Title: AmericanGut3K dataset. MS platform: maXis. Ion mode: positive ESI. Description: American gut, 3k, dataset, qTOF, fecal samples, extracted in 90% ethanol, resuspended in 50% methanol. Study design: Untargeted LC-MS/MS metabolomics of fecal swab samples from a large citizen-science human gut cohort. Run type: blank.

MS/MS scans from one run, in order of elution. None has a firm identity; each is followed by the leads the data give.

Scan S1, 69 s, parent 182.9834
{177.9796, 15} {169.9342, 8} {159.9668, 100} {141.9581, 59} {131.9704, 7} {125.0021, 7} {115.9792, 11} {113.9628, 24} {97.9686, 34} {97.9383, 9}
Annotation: Reads as inorganic or metal-containing ion. Confidence 0.80.

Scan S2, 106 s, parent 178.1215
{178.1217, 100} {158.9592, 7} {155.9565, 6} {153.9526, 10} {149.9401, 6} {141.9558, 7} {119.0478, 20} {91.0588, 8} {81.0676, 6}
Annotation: Composition C11H16NO+; not identified further. This scan alone may not settle the call.

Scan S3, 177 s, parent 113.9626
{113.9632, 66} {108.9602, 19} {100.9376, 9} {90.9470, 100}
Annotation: Reads as inorganic or metal-containing ion. Confidence 0.80.

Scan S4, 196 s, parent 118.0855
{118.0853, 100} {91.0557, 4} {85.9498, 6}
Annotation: Composition C5H12NO2+; not identified further.

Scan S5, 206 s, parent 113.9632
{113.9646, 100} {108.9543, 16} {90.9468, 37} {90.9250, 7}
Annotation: Reads as iron adduct ion (FeC2H4NO+). This scan alone may not settle the call. Confidence 0.89.

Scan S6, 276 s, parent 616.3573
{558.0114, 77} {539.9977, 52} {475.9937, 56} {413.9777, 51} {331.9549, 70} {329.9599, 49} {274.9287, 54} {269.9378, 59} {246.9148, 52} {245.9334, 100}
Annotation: Formula: undetermined. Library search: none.

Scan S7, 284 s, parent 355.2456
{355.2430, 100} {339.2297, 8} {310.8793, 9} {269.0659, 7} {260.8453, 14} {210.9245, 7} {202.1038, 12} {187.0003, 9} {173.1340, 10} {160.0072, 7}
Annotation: Best ion formula, uncertain: C18H36NaO5+. Another ion of the same compound would help confirm this.

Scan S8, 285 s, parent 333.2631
{280.2306, 15} {279.2314, 100}(C18H31O2+ (loss of 3 H2O)) {188.1451, 12} {187.1315, 16}(C10H19O3+) {169.1216, 13}(C10H17O2+) {133.1043, 11} {127.1103, 21} {113.0925, 15} {109.1008, 14}(C8H13+) {81.0686, 20}
Annotation: Ion C18H37O5+, likely [M+H]+ of C18H36O5; structure open. This scan alone may not settle the call. Confidence 0.76.
